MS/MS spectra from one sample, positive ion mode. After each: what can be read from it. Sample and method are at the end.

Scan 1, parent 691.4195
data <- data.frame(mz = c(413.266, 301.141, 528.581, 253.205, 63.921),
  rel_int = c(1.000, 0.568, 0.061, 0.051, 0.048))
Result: Tentative composition C40H60NaO8+. Estimated probability 0.77. Elutes at 6.9 min.
Peak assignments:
301.141: C16H22NaO4+
413.266: C24H38NaO4+

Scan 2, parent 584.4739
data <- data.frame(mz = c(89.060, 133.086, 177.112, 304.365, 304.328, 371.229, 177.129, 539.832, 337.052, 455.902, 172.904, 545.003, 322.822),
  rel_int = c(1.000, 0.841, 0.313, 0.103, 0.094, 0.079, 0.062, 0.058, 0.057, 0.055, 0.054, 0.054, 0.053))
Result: Tentatively CCCCCCCCCCCCCCOCCOCCOCCOCCOCCOCCOCCOCCO or a related isomer (C30H62O9, [M+NH4]+). Likely class: Organooxygen compounds. Estimated probability 0.59. Elutes at 7.0 min.
Chance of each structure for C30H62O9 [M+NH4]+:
CCCCCCCCCCCCCCOCCOCCOCCOCCOCCOCCOCCOCCO, p=0.59
something else, p=0.41
Peak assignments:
89.060: C4H9O2+
133.086: C6H13O3+
177.112: C8H17O4+
371.229: C16H35O9+

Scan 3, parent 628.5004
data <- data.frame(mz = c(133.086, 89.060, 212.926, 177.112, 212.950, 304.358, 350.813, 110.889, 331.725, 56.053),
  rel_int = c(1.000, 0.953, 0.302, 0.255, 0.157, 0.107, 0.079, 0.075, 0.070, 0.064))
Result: Tentatively CCCCCCCCCCCCCCOCCOCCOCCOCCOCCOCCOCCOCCOCCO or a related isomer (C32H66O10, [M+NH4]+). Likely class: Organooxygen compounds. Estimated probability 0.62. Elutes at 7.0 min.
Chance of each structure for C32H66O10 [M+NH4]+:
CCCCCCCCCCCCCCOCCOCCOCCOCCOCCOCCOCCOCCOCCO, p=0.62
something else, p=0.38
Peak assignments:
89.060: C4H9O2+
133.086: C6H13O3+
177.112: C8H17O4+

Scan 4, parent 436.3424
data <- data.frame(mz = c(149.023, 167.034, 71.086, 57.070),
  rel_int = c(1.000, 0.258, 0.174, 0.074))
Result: C26H46NO4+; most likely C26H42O4 as [M+NH4]+. No structure assigned. Likely class: Benzene and substituted derivatives. Estimated probability 0.93. Elutes at 7.0 min.
Chance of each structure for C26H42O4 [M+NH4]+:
Dinonyl phthalate, CCCCCCCCCOC(=O)c1ccccc1C(=O)OCCCCCCCCC, p=0.11
Octyl decyl phthalate, CCCCCCCCCCOC(=O)c1ccccc1C(=O)OCCCCCCCC, p=0.05
1-O-heptyl 2-O-undecyl benzene-1,2-dicarboxylate, CCCCCCCCCCCOC(=O)c1ccccc1C(=O)OCCCCCCC, p=0.04
bis(2-ethylheptyl) benzene-1,2-dicarboxylate, CCCCCC(CC)COC(=O)c1ccccc1C(=O)OCC(CC)CCCCC, p=0.03
something else, p=0.77
Peak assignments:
57.070: C4H9+
71.086: C5H11+
149.023: C8H5O3+
167.034: C8H7O4+

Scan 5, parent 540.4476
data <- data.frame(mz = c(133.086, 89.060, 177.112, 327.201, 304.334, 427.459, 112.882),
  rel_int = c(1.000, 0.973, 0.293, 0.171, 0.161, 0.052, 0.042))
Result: Tentatively CCCCCCCCCCCCCCOCCOCCOCCOCCOCCOCCOCCO or a related isomer (C28H58O8, [M+NH4]+). Likely class: Organooxygen compounds. Estimated probability 0.59. Elutes at 7.0 min.
Chance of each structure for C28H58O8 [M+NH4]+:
CCCCCCCCCCCCCCOCCOCCOCCOCCOCCOCCOCCO, p=0.59
something else, p=0.41
Peak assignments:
327.201: C14H31O8+

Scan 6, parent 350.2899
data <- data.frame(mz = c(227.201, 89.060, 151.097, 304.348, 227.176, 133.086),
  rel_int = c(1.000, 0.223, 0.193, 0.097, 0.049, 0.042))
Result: Composition C18H40NO5+; not identified further. Much of the strong signal is not assigned to this ion. Elutes at 7.0 min.

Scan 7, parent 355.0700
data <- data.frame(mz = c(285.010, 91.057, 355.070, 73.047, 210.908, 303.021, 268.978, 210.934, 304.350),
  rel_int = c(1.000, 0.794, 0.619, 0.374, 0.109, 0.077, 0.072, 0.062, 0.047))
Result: Reads as siloxane background ion. Estimated probability 0.95. Elutes at 7.0 min.

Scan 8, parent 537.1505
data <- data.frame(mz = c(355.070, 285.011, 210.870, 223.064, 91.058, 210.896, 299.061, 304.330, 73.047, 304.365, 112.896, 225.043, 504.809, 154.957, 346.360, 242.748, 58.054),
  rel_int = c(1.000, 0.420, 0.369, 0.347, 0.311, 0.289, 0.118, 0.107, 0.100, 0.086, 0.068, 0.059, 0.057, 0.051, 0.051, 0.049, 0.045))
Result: Reads as siloxane background ion. Estimated probability 0.95. Elutes at 7.0 min.

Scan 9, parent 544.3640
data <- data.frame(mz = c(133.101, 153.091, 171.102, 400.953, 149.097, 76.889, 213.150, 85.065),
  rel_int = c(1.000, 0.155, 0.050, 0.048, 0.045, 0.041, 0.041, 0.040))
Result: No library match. Formula candidates: C32H50NO6+ (score 0.82, explains 76%). Under C32H50NO6+: assigned ions: 171.102 C9H15O3+, 153.091 C9H13O2+, 149.097 C10H13O+, 133.101 C10H13+, 85.065 C5H9O+. Elutes at 7.0 min.

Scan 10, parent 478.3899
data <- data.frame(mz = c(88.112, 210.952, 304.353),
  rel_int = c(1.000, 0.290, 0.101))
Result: Tentative composition C29H52NO4+. Likely class: Steroids and steroid derivatives. Estimated probability 0.83. Elutes at 7.0 min.
Peak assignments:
88.112: C5H14N+

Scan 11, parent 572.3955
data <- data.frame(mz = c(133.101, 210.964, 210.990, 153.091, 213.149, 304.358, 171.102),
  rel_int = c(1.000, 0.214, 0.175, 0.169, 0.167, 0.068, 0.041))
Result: C34H54NO6+; most likely C34H50O6 as [M+NH4]+. No structure assigned. Estimated probability 0.85. Elutes at 7.0 min.
Peak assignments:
133.101: C10H13+
153.091: C9H13O2+
171.102: C9H15O3+
213.149: C12H21O3+

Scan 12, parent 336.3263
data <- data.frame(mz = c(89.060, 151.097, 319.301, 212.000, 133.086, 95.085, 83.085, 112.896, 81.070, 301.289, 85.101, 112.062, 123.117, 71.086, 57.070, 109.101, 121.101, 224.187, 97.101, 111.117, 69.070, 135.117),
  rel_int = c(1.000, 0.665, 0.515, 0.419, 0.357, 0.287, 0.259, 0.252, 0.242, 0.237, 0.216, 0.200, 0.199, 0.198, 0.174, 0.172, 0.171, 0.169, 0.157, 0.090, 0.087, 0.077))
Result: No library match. No formula scored well. Losses from the precursor: NH3 to 319.301, H2O + NH3 to 301.289. Fragments with one fitting formula: 135.117 C10H15+, 133.086 C6H13O3+, 123.117 C9H15+, 121.101 C9H13+, 111.117 C8H15+, 109.101 C8H13+, 97.101 C7H13+, 95.085 C7H11+, 89.060 C4H9O2+, 85.101 C6H13+, 83.085 C6H11+, 81.070 C6H9+, 71.086 C5H11+, 69.070 C5H9+, 57.070 C4H9+. Possible markers: 133.086 (polyethylene glycol unit), 89.060 (polyethylene glycol unit). Elutes at 7.0 min.

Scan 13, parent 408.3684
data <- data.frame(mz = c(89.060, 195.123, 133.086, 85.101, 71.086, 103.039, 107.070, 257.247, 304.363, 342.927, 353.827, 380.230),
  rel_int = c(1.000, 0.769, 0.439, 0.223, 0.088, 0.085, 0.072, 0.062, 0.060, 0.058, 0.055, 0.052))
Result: Tentatively 2-[2-[2-(2-tetradecoxyethoxy)ethoxy]ethoxy]ethanol, CCCCCCCCCCCCCCOCCOCCOCCOCCO or a related isomer (C22H46O5, [M+NH4]+). Likely class: Organooxygen compounds. Estimated probability 0.62. Elutes at 7.0 min.
Chance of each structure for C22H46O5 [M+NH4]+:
2-[2-[2-(2-tetradecoxyethoxy)ethoxy]ethoxy]ethanol, CCCCCCCCCCCCCCOCCOCCOCCOCCO, p=0.62
something else, p=0.38
Peak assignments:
71.086: C5H11+
85.101: C6H13+
103.039: C4H7O3+
107.070: C4H11O3+
195.123: C8H19O5+

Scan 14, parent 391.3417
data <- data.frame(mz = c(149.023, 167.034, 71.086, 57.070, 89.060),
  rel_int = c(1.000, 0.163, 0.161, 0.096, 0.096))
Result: Tentative composition C22H47O5+. Elutes at 7.0 min.

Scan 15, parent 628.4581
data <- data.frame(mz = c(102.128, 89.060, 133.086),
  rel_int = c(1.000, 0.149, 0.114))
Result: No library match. No formula scored well. Fragments with one fitting formula: 133.086 C6H13O3+, 102.128 C6H16N+, 89.060 C4H9O2+. Elutes at 7.0 min.

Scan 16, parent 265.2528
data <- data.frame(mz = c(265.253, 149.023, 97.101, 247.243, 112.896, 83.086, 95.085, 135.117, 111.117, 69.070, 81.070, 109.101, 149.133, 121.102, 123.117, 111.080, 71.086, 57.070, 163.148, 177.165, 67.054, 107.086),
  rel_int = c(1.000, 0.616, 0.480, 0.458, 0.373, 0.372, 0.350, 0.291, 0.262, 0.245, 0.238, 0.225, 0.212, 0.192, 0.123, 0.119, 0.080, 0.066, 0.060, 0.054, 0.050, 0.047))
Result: Composition C18H33O+; not identified further. Estimated probability 1.00. Elutes at 7.1 min.
Peak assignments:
57.070: C4H9+
67.054: C5H7+ (C13H26O lost)
69.070: C5H9+ (C13H24O lost)
71.086: C5H11+ (C13H22O lost)
81.070: C6H9+ (C12H24O lost)
83.086: C6H11+ (C12H22O lost)
95.085: C7H11+ (C11H22O lost)
97.101: C7H13+ (C11H20O lost)
107.086: C8H11+ (C10H22O lost)
109.101: C8H13+ (C10H20O lost)
111.080: C7H11O+ (C11H22 lost)
111.117: C8H15+ (C10H18O lost)
121.102: C9H13+ (C9H20O lost)
123.117: C9H15+ (C9H18O lost)
135.117: C10H15+ (C8H18O lost)
149.133: C11H17+ (C7H16O lost)
163.148: C12H19+ (C6H14O lost)
177.165: C13H21+ (C5H12O lost)
247.243: C18H31+ (H2O lost)
265.253: C18H33O+ (precursor)

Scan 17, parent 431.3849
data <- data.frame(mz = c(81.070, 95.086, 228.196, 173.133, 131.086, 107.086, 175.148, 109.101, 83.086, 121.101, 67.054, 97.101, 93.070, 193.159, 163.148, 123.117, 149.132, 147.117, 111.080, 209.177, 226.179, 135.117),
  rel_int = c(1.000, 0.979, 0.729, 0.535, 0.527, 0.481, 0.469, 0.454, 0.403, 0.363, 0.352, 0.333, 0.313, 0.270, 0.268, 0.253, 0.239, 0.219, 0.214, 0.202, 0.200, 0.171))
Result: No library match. Formula candidates: C24H51N2O4+ (score 0.66, explains 100%). Under C24H51N2O4+: peaks explained: 228.196 C13H26NO2+, 193.159 C13H21O+, 175.148 C13H19+, 173.133 C13H17+, 163.148 C12H19+, 149.132 C11H17+, 147.117 C11H15+, 135.117 C10H15+, 131.086 C10H11+, 123.117 C9H15+, 121.101 C9H13+, 111.080 C7H11O+, 109.101 C8H13+, 107.086 C8H11+, 97.101 C7H13+, 95.086 C7H11+, 93.070 C7H9+, 83.086 C6H11+, 81.070 C6H9+, 67.054 C5H7+. Elutes at 7.1 min.

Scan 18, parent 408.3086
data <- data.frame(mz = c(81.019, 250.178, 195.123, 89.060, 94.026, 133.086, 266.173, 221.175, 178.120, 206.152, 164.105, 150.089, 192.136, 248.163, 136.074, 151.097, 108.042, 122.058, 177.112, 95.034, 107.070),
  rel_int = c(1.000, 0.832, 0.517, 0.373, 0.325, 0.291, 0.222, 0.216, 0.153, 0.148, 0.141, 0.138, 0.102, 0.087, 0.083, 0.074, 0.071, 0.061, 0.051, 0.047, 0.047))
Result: Tentative composition C22H43NNaO4+. Estimated probability 0.67. Elutes at 7.1 min.
Peak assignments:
81.019: CH5O4+
94.026: C3H5NNaO+
95.034: C2H7O4+
107.070: C4H11O3+
108.042: C4H7NNaO+
122.058: C5H9NNaO+
136.074: C6H11NNaO+
150.089: C7H13NNaO+
151.097: C6H15O4+
164.105: C8H15NNaO+
178.120: C9H17NNaO+
192.136: C10H19NNaO+
206.152: C11H21NNaO+
221.175: C11H25O4+ (C11H18NNa lost)
248.163: C13H23NNaO2+ (C9H20O2 lost)
250.178: C13H25NNaO2+ (C9H18O2 lost)
266.173: C13H25NNaO3+ (C9H18O lost)

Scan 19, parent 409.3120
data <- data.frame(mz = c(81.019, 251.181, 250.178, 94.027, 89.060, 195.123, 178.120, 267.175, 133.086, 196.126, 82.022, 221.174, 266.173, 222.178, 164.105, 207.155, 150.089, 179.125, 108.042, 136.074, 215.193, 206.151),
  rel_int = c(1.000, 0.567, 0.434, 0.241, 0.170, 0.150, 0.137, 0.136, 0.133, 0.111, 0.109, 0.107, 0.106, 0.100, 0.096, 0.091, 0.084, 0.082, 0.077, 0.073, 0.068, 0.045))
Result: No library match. No formula scored well. Fragments with one fitting formula: 133.086 C6H13O3+, 89.060 C4H9O2+. Possible markers: 89.060 (polyethylene glycol unit). Elutes at 7.1 min.

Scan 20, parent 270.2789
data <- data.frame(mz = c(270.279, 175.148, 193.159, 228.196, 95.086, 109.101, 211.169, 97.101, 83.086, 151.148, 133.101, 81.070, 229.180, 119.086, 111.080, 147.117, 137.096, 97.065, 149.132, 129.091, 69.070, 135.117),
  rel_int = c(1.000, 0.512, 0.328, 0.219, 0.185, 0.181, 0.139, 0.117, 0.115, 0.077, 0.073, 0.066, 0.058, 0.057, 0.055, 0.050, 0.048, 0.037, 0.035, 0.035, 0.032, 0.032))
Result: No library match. No formula scored well. Fragments with one fitting formula: 97.101 C7H13+, 83.086 C6H11+, 69.070 C5H9+. Elutes at 7.1 min.

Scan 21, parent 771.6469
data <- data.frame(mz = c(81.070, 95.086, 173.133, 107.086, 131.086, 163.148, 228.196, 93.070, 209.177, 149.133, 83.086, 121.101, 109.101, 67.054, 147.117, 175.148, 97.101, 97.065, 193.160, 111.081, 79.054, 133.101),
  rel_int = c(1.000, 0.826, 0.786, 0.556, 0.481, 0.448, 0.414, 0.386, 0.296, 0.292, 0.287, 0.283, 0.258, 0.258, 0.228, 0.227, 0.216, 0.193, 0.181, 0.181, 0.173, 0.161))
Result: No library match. No formula scored well. Fragments with one fitting formula: 173.133 C13H17+, 163.148 C12H19+, 149.133 C11H17+, 147.117 C11H15+, 133.101 C10H13+, 131.086 C10H11+, 121.101 C9H13+, 111.081 C7H11O+, 109.101 C8H13+, 107.086 C8H11+, 97.101 C7H13+, 97.065 C6H9O+, 95.086 C7H11+, 93.070 C7H9+, 83.086 C6H11+, 81.070 C6H9+, 79.054 C6H7+, 67.054 C5H7+. Elutes at 7.1 min.

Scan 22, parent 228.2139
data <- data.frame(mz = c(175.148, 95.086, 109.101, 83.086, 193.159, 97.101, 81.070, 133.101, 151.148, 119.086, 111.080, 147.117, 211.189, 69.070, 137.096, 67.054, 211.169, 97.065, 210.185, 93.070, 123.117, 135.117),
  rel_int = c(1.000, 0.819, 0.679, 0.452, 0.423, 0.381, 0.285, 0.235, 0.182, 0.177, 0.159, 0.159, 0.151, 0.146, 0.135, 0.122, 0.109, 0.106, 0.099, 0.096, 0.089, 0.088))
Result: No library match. No formula scored well. Elutes at 7.1 min.

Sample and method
Source: Komagataella phaffii
Mass spectrometer: Q Exactive HF
Sample: material: yeast cells lipid extract; method: 2D HILIC-RP LC-MS/MS, positive mode, Q Exactive HF, data-dependent
Study: Komagataella phaffii lipids 2D RP HILIC
